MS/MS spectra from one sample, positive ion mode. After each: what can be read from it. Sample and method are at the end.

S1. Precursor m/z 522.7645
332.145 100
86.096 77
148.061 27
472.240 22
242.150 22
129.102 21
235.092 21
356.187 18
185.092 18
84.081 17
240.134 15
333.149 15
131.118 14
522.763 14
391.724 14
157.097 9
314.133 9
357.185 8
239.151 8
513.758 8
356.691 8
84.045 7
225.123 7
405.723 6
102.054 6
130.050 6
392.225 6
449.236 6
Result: Low-mass fragments fit 130.050 C5H8NO3+, 102.054 C4H8NO2+, 86.096 C5H12N+, 84.081 C5H10N+, 84.045 C4H6NO+. Often a marker: 86.096 (leucine or isoleucine immonium), 84.081 (lysine or pipecolate immonium); isomers are possible. Formula: undetermined. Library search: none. RT 2.0 min.

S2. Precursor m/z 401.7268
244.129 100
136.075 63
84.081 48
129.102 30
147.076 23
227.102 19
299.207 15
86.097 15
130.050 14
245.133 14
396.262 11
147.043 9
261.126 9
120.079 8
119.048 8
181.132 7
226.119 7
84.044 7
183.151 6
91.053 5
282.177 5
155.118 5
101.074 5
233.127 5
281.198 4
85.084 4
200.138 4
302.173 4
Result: Low-mass fragments fit 130.050 C5H8NO3+, 86.097 C5H12N+, 84.081 C5H10N+, 84.044 C4H6NO+. Often a marker: 84.081 (lysine or pipecolate immonium); isomers are possible. Formula: undetermined. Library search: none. RT 2.2 min.

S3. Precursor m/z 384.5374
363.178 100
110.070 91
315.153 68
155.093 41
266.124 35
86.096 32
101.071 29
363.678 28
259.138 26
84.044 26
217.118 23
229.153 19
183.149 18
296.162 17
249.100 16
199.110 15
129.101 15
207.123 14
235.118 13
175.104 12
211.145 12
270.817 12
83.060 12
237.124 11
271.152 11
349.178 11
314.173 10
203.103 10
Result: Low-mass fragments fit 101.071 C4H9N2O+, 86.096 C5H12N+, 84.044 C4H6NO+, 83.060 C4H7N2+. Often a marker: 86.096 (leucine or isoleucine immonium), 84.044 (glutamate or glutamine fragment); isomers are possible. Formula: undetermined. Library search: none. RT 2.1 min.

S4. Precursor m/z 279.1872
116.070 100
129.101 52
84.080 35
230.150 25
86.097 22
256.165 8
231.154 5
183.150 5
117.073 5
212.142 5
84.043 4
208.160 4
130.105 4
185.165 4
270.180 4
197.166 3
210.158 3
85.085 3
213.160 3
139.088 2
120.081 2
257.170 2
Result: Ion formula probably C19H23N2+. This scan alone may not settle the call. Some main peaks are unassigned, so the spectrum may be mixed. RT 2.2 min.

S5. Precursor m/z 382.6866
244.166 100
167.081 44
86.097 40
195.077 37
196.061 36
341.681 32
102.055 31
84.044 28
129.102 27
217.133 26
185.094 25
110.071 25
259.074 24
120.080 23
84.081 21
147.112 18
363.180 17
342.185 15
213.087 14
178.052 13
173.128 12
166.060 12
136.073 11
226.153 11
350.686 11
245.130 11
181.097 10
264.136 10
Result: Low-mass fragments fit 147.112 C6H15N2O2+, 102.055 C4H8NO2+, 86.097 C5H12N+, 84.081 C5H10N+, 84.044 C4H6NO+. Often a marker: 86.097 (leucine or isoleucine immonium), 84.081 (lysine or pipecolate immonium), 84.044 (glutamate or glutamine fragment); isomers are possible. Formula: undetermined. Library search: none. RT 2.2 min.

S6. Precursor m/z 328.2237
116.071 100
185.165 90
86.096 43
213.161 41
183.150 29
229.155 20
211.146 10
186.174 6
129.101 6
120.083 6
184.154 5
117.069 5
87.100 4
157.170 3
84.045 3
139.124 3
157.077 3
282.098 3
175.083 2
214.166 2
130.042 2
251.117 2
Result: Tentatively Ile-Val-Pro, CCC(C)C(N)C(=O)NC(C(=O)N1CCCC1C(=O)O)C(C)C or a related isomer (C16H29N3O4, [M+H]+). Class: Carboxylic acids and derivatives. (p = 0.52). RT 2.0 min.
Annotated peaks: 229.155 = C11H21N2O3+ loss of C5H9NO; 213.161 = C11H21N2O2+; 185.165 = C10H21N2O+; 183.150 = C10H19N2O+; 117.069 = C9H9+; 116.071 = C5H10NO2+; 86.096 = C5H12N+
Chance of each structure for C16H29N3O4 [M+H]+: Val-Leu-Pro, CC(C)CC(NC(=O)C(N)C(C)C)C(=O)N1CCCC1C(=O)O (0.29); Val-Ile-Pro, CCC(C)C(NC(=O)C(N)C(C)C)C(=O)N1CCCC1C(=O)O (0.14); Ile-Val-Pro, CCC(C)C(N)C(=O)NC(C(=O)N1CCCC1C(=O)O)C(C)C (0.06); Leu-Val-Pro, CC(C)CC(N)C(=O)NC(C(=O)N1CCCC1C(=O)O)C(C)C (0.05); something else (0.46)

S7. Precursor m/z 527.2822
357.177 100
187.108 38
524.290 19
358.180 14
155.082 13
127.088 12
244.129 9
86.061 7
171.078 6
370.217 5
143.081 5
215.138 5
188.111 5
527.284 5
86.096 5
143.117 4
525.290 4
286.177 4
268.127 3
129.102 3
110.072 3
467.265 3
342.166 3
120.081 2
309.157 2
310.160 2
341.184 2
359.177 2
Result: Likely formula C23H38N6O8 ([M+H]+, ion C23H39N6O8+). This scan alone may not settle the call. (p = 0.92). RT 2.2 min.
Annotated peaks: 527.284 = precursor; 370.217 = C14H32N3O8+; 357.177 = C15H25N4O6+; 244.129 = C10H18N3O4+; 215.138 = C10H19N2O3+; 187.108 = C8H15N2O3+; 155.082 = C7H11N2O2+; 143.117 = C7H15N2O+; 143.081 = C6H11N2O2+; 86.096 = C5H12N+; 86.061 = C4H8NO+
Chance of each structure for C23H38N6O8 [M+H]+: CC(C)CC(NC(=O)CN)C(=O)N1CC(O)CC1C(=O)NCC(=O)N1CCCC1C(=O)NC(C)C(=O)O (in silico) (0.07); CCC(C)C(NC(=O)CN)C(=O)N1CC(O)CC1C(=O)NCC(=O)N1CCCC1C(=O)NC(C)C(=O)O (in silico) (0.04); something else (0.89)

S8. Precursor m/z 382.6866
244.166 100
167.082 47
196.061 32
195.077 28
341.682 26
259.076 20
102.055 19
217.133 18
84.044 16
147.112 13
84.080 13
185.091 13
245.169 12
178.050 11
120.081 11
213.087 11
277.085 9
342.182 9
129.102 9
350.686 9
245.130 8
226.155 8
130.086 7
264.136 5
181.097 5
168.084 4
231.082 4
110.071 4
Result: Low-mass fragments fit 147.112 C6H15N2O2+, 102.055 C4H8NO2+, 84.080 C5H10N+, 84.044 C4H6NO+. Often a marker: 84.044 (glutamate or glutamine fragment); isomers are possible. Formula: undetermined. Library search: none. RT 2.2 min.

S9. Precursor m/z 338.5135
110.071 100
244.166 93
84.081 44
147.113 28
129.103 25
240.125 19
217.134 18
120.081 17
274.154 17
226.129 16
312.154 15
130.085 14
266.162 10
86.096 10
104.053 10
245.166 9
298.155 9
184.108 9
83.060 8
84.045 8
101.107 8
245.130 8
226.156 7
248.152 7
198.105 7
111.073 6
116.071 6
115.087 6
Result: Low-mass fragments fit 116.071 C5H10NO2+, 115.087 C5H11N2O+, 101.107 C5H13N2+, 86.096 C5H12N+, 84.081 C5H10N+, 84.045 C4H6NO+, 83.060 C4H7N2+. Often a marker: 84.081 (lysine or pipecolate immonium); isomers are possible. Formula: undetermined. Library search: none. RT 2.2 min.

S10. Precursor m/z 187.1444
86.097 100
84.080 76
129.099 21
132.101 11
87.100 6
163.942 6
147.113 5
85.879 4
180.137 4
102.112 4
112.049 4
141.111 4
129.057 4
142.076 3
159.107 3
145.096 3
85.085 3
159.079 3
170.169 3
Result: Likely formula C9H18N2O2 ([M+H]+, ion C9H19N2O2+). This scan alone may not settle the call. (p = 0.71). RT 2.2 min.
Annotated peaks: 147.113 = C6H15N2O2+ loss of C3H4; 132.101 = C6H14NO2+ loss of C3H5N; 86.097 = C5H12N+; 84.080 = C5H10N+

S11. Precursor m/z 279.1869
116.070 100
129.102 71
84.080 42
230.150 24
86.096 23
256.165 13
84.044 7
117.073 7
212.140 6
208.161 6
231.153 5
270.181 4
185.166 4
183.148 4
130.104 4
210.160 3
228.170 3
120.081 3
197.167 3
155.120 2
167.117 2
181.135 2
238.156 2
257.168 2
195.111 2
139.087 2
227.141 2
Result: Ion formula probably C19H23N2+. This scan alone may not settle the call. Some main peaks are unassigned, so the spectrum may be mixed. RT 2.2 min.

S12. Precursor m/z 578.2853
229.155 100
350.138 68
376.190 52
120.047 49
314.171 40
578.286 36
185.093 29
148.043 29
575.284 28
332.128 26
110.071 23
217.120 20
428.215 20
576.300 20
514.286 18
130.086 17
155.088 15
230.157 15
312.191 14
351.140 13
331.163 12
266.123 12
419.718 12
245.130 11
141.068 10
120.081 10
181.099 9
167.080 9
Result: Likely formula C24H43N5O9S ([M+H]+, ion C24H44N5O9S+). (p = 0.84). RT 2.0 min.
Annotated peaks: 578.286 = precursor; 350.138 = C13H24N3O6S+; 331.163 = C10H27N4O6S+; 314.171 = C14H24N3O5+; 312.191 = C15H26N3O4+; 229.155 = C11H21N2O3+; 185.093 = C8H13N2O3+; 167.080 = C8H11N2O2+; 155.088 = C9H15S+; 148.043 = C5H10NO2S+; 130.086 = C6H12NO2+; 120.047 = C4H10NOS+; 110.071 = C5H8N3+
Chance of each structure for C24H43N5O9S [M+H]+: CC(C)CC(NC(=O)C1CCCN1C(=O)C(CCS(C)=O)NC(=O)C(NC(=O)C(N)C(C)O)C(C)O)C(=O)O (in silico) (0.07); CCC(C)C(NC(=O)C1CCCN1C(=O)C(CCS(C)=O)NC(=O)C(NC(=O)C(N)C(C)O)C(C)O)C(=O)O (in silico) (0.03); something else (0.90)

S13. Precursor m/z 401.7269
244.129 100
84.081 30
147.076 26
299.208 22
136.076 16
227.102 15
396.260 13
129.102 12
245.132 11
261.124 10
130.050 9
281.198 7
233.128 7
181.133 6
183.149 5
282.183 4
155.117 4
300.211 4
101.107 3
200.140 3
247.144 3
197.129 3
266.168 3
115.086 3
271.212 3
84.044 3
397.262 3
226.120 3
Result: Low-mass fragments fit 130.050 C5H8NO3+, 84.081 C5H10N+. Often a marker: 84.081 (lysine or pipecolate immonium); isomers are possible. Formula: undetermined. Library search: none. RT 2.2 min.

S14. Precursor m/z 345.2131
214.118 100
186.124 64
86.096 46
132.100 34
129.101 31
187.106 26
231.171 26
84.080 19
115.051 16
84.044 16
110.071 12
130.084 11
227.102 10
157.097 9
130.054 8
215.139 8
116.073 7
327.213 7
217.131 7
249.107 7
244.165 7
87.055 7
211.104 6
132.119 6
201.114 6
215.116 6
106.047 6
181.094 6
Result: Ion formula probably C15H29N4O5+. (p = 0.81). RT 2.0 min.
Annotated peaks: 244.165 = C11H22N3O3+; 231.171 = C11H23N2O3+; 227.102 = C10H15N2O4+; 215.139 = C10H19N2O3+; 215.116 = C13H15N2O+; 214.118 = C9H16N3O3+; 211.104 = C5H15N4O5+; 187.106 = C8H15N2O3+; 186.124 = C8H16N3O2+; 157.097 = C7H13N2O2+; 110.071 = C5H8N3+; 87.055 = C3H7N2O+; 86.096 = C5H12N+; 84.080 = C5H10N+; 84.044 = C4H6NO+
Chance of each structure for C15H28N4O5 [M+H]+: Asn-Val-Ile, CCC(C)C(NC(=O)C(NC(=O)C(N)CC(N)=O)C(C)C)C(=O)O (0.05); Asn-Val-Leu, CC(C)CC(NC(=O)C(NC(=O)C(N)CC(N)=O)C(C)C)C(=O)O (0.03); CCC(C)C(NC(=O)C(NC(=O)CNC(=O)CN)C(C)C)C(=O)O (in silico) (0.03); something else (0.89)

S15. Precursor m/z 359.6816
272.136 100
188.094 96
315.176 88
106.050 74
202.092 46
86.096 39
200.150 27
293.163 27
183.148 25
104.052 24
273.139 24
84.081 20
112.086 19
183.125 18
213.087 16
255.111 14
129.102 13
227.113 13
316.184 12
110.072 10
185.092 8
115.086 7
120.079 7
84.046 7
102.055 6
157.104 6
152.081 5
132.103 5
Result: Low-mass fragments fit 115.086 C5H11N2O+, 106.050 C3H8NO3+, 102.055 C4H8NO2+, 86.096 C5H12N+, 84.081 C5H10N+. Often a marker: 86.096 (leucine or isoleucine immonium), 84.081 (lysine or pipecolate immonium); isomers are possible. Formula: undetermined. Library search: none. RT 2.1 min.

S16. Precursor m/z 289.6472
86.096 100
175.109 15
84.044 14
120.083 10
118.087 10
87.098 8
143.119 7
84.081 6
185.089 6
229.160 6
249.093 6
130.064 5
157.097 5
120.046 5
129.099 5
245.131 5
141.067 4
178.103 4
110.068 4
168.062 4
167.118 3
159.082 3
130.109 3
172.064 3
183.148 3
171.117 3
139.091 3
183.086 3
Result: Low-mass fragments fit 86.096 C5H12N+, 84.081 C5H10N+, 84.044 C4H6NO+. Often a marker: 86.096 (leucine or isoleucine immonium); isomers are possible. Formula: undetermined. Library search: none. RT 2.1 min.

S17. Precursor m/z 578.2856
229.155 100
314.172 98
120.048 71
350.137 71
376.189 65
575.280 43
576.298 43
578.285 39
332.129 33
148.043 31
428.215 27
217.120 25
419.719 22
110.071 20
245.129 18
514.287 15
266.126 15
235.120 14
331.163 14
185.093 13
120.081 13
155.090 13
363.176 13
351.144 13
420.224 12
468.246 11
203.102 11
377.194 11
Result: Likely formula C24H43N5O9S ([M+H]+, ion C24H44N5O9S+). (p = 0.84). RT 2.1 min.
Annotated peaks: 578.285 = precursor; 376.189 = C16H30N3O5S+; 363.176 = C15H27N2O8+; 350.137 = C13H24N3O6S+; 245.129 = C14H17N2O2+; 229.155 = C11H21N2O3+; 217.120 = C12H15N3O+•; 203.102 = C8H15N2O4+; 185.093 = C8H13N2O3+; 148.043 = C5H10NO2S+; 120.048 = C4H10NOS+; 110.071 = C5H8N3+
Chance of each structure for C24H43N5O9S [M+H]+: CC(C)CC(NC(=O)C1CCCN1C(=O)C(CCS(C)=O)NC(=O)C(NC(=O)C(N)C(C)O)C(C)O)C(=O)O (in silico) (0.07); CCC(C)C(NC(=O)C1CCCN1C(=O)C(CCS(C)=O)NC(=O)C(NC(=O)C(N)C(C)O)C(C)O)C(=O)O (in silico) (0.03); something else (0.90)

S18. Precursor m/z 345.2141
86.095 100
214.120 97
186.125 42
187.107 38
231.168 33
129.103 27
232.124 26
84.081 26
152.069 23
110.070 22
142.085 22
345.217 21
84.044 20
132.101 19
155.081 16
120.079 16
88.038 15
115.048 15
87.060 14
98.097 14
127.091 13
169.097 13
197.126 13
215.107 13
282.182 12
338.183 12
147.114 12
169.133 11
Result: Likely formula C15H28N4O5 ([M+H]+, ion C15H29N4O5+). This scan alone may not settle the call. (p = 0.92). RT 2.1 min.
Annotated peaks: 282.182 = C14H24N3O3+ loss of CH5NO2; 231.168 = C11H23N2O3+; 197.126 = C10H17N2O2+; 187.107 = C8H15N2O3+; 169.133 = C9H17N2O+; 169.097 = C8H13N2O2+; 155.081 = C7H11N2O2+; 152.069 = C6H8N4O+•; 142.085 = C7H12NO2+; 132.101 = C6H14NO2+; 110.070 = C5H8N3+; 98.097 = C6H12N+; 86.095 = C5H12N+; 84.081 = C5H10N+; 84.044 = C4H6NO+

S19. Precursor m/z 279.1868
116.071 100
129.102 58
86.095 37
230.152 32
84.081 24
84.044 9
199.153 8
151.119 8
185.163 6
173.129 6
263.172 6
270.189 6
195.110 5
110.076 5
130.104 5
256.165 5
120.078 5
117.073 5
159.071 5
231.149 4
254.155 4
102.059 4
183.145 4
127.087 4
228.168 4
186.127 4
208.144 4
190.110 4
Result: Ion formula probably C19H23N2+. This scan alone may not settle the call. Some main peaks are unassigned, so the spectrum may be mixed. RT 2.2 min.

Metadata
Study organism: Homo sapiens
MS platform: maXis
Preparation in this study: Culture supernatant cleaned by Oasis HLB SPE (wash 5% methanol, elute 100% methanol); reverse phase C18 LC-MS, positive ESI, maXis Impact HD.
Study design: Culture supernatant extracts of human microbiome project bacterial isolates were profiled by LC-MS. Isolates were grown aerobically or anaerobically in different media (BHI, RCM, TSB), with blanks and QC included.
Strain: Corynebacterium tuscaniense DNF00037
Material: culture supernatant
Medium: brain heart infusion broth
Extract: SPE, 100% methanol elution
Setting: aerobic
Method: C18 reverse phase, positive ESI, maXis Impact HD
Study: HMP cultures full set
Keywords: bacteria, cultures, gut
